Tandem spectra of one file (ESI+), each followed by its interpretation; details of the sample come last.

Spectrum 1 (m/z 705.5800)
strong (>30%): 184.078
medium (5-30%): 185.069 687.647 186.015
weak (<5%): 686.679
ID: Tentative composition C40H82O7P+. This scan alone may not settle the call. Much of the strong signal is not assigned to this ion. Retention time: 1107 s.

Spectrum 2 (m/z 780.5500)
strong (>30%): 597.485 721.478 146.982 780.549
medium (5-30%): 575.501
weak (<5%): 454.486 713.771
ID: Likely formula C42H80NO8P ([M+Na]+, ion C42H80NNaO8P+). Retention time: 1139 s.
Fragment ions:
- 780.549 = C42H80NNaO8P+ (precursor)
- 721.478 = C39H71NaO8P+ loss of C3H9N
- 146.982 = C2H5NaO4P+

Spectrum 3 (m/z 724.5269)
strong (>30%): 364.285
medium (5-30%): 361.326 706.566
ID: Likely the lipid PE 36:3 (C41H76NO8P, [M+H-H2O]+). This scan alone may not settle the call. Retention time: 1218 s.
Fragment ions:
- 364.285 = C22H38NO3+

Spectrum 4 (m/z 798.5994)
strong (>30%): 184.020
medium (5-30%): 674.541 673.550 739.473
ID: Tentative composition C45H85NO8P+. This scan alone may not settle the call. Retention time: 1218 s.

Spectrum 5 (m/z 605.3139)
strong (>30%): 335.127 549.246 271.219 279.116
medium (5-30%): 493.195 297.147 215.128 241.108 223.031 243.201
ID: Ion formula C33H51O6P2+; adduct and structure open. This scan alone may not settle the call. Retention time: 1228 s.

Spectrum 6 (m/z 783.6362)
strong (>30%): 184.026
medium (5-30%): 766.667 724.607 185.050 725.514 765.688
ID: Tentative composition C45H88N2O6P+. This scan alone may not settle the call. Retention time: 1246 s.

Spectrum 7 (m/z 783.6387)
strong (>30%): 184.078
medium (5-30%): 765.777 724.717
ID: Tentative composition C45H88N2O6P+. Much of the strong signal is not assigned to this ion. Retention time: 1262 s.

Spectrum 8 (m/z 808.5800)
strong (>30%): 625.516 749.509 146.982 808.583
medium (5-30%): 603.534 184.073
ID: Tentative composition C44H84NNaO8P+. Likely class: Glycerophospholipids. Retention time: 1264 s.
Fragment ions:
- 808.583 = C44H84NNaO8P+ (precursor)
- 749.509 = C41H75NaO8P+ loss of C3H9N
- 146.982 = C2H5NaO4P+

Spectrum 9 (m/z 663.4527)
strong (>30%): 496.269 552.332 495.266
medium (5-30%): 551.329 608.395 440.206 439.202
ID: [M+H]+ of C42H63O4P, probably Tris(2,4-di-tert-butylphenyl)phosphate, CC(C)(C)c1ccc(OP(=O)(Oc2ccc(C(C)(C)C)cc2C(C)(C)C)Oc2ccc(C(C)(C)C)cc2C(C)(C)C)c(C(C)(C)C)c1. Retention time: 1272 s.

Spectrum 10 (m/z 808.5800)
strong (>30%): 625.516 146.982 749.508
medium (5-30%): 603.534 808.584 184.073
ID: Tentative composition C44H84NNaO8P+. Retention time: 1273 s.
Fragment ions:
- 808.584 = C44H84NNaO8P+ (precursor)
- 749.508 = C41H75NaO8P+ loss of C3H9N
- 146.982 = C2H5NaO4P+

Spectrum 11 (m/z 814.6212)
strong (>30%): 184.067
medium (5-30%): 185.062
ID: Tentative composition C46H87NO8P+. What was isolated is the M+2 isotope of that ion. Retention time: 1289 s.

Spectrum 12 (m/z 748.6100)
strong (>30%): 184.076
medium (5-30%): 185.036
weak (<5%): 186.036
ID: Tentative composition C42H85NO7P+. What was isolated is the M+2 isotope of that ion. Retention time: 1292 s.

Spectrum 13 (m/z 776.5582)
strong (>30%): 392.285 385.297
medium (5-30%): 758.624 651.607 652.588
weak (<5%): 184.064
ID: Likely the lipid PE O-40:7 (C45H78NO7P, [M+H]+). This scan alone may not settle the call. Retention time: 1296 s.
Fragment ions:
- 385.297 = C25H39NO2+•

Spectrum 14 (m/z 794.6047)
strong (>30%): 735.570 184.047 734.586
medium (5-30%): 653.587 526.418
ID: Likely formula C46H84NO7P ([M+H]+, ion C46H85NO7P+). This scan alone may not settle the call. Retention time: 1300 s.
Fragment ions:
- 735.570 = C44H80O6P+ loss of C2H5NO
- 734.586 = C44H81NO5P+ loss of C2H4O2
- 653.587 = C44H77O3+ loss of C2H8NO4P

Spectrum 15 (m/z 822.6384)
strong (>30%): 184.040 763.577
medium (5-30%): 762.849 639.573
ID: Tentative composition C48H89NO7P+. This scan alone may not settle the call. Retention time: 1305 s.

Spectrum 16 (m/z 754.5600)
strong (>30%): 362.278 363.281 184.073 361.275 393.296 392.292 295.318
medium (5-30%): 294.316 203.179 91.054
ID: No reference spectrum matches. Formula: undetermined. Small ions: 91.054 C7H7+. Retention time: 1317 s.

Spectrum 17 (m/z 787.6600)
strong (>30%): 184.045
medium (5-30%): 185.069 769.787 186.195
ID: Tentative composition C45H90N2O6P+. What was isolated is the M+2 isotope of that ion. Retention time: 1336 s.

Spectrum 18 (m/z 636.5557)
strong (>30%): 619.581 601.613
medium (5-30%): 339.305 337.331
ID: Ion formula C39H74NO5+; adduct and structure open. This scan alone may not settle the call. Much of the strong signal is not assigned to this ion. Retention time: 1350 s.

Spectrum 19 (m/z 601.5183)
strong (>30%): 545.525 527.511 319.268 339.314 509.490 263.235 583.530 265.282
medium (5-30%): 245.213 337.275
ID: Tentative composition C39H69O4+. Retention time: 1353 s.

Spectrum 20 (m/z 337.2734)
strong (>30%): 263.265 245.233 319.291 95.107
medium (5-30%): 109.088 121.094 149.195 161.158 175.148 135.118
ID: Tentative composition C21H37O3+. Retention time: 1353 s.

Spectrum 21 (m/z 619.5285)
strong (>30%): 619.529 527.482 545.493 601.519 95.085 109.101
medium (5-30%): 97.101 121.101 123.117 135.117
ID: Likely formula C39H70O5 ([M+H]+, ion C39H71O5+). Retention time: 1355 s.
Fragment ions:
- 619.529 = C39H71O5+ (precursor)
- 601.519 = C39H69O4+ loss of H2O
- 545.493 = C36H65O3+ loss of C3H6O2
- 527.482 = C36H63O2+ loss of C3H8O3
- 135.117 = C10H15+
- 123.117 = C9H15+
- 121.101 = C9H13+
- 109.101 = C8H13+
- 97.101 = C7H13+
- 95.085 = C7H11+

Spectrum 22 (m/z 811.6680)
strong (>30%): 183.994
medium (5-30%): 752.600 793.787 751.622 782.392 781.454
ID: Tentative composition C47H92N2O6P+. This scan alone may not settle the call. Retention time: 1360 s.

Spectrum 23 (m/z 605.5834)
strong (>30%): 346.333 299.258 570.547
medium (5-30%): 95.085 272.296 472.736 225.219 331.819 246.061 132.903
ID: Likely inorganic or metal-containing ion. This scan alone may not settle the call. Retention time: 1363 s.

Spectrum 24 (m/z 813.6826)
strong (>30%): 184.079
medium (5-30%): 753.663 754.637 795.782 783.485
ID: Tentative composition C47H94N2O6P+. Much of the strong signal is not assigned to this ion. Retention time: 1366 s.

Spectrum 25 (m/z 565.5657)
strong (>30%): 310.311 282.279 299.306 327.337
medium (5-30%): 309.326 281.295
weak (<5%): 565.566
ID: [M+H]+ of C36H72N2O2; probably N-[2-(hexadecanoylamino)ethyl]octadecanamide, CCCCCCCCCCCCCCCCCC(=O)NCCNC(=O)CCCCCCCCCCCCCCC or a near isomer. Retention time: 1372 s.
Fragment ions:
- 565.566 = C36H73N2O2+ (precursor)
- 327.337 = C20H43N2O+
- 310.311 = C20H40NO+
- 309.326 = C20H41N2+
- 299.306 = C18H39N2O+
- 282.279 = C18H36NO+
- 281.295 = C18H37N2+
Possible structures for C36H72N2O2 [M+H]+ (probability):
- N-[2-(hexadecanoylamino)ethyl]octadecanamide, CCCCCCCCCCCCCCCCCC(=O)NCCNC(=O)CCCCCCCCCCCCCCC 0.73
- something else 0.27

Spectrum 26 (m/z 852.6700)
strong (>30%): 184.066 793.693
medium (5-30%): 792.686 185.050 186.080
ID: Tentative composition C50H93NO7P+. What was isolated is the M+2 isotope of that ion. Retention time: 1378 s.

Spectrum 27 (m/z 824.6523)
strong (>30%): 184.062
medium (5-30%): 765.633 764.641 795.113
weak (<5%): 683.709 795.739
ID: Tentative composition C48H91NO7P+. This scan alone may not settle the call. Retention time: 1388 s.

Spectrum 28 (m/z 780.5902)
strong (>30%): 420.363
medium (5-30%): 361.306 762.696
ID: Tentative composition C45H83NO7P+. This scan alone may not settle the call. Retention time: 1389 s.
Fragment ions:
- 420.363 = C30H46N+

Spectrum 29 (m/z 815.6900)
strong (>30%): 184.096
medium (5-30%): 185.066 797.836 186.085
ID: Tentative composition C47H94N2O6P+. What was isolated is the M+2 isotope of that ion. Retention time: 1391 s.

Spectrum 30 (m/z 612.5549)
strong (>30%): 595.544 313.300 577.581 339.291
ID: Tentative composition C37H74NO5+. This scan alone may not settle the call. Retention time: 1399 s.

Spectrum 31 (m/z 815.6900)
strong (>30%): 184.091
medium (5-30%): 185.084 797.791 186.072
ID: Tentative composition C47H94N2O6P+. What was isolated is the M+2 isotope of that ion. Retention time: 1401 s.

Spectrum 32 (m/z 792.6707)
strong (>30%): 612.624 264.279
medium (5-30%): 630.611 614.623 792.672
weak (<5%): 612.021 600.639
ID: Ion formula C48H90NO7+; adduct and structure open. This scan alone may not settle the call. Retention time: 1411 s.

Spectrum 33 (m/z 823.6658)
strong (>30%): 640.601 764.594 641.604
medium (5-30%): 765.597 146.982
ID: Likely formula C46H93N2O6P ([M+Na]+, ion C46H93N2NaO6P+). Likely class: Sphingolipids. Retention time: 1424 s.
Fragment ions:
- 764.594 = C43H84NNaO6P+ loss of C3H9N
- 146.982 = C2H5NaO4P+

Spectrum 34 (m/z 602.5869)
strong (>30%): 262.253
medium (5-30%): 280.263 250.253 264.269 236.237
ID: Tentatively the lipid Cer 40:2;O2 (C40H77NO3, [M+H-H2O]+). Retention time: 1425 s.
Fragment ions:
- 280.263 = C18H34NO+
- 264.269 = C18H34N+
- 262.253 = C18H32N+
- 250.253 = C17H32N+
- 236.237 = C16H30N+

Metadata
Sample origin: Homo sapiens
Acquired on: LTQ Velos ETD
Method: LC-MS/MS lipidomics, positive mode
Material: blood plasma
Clinical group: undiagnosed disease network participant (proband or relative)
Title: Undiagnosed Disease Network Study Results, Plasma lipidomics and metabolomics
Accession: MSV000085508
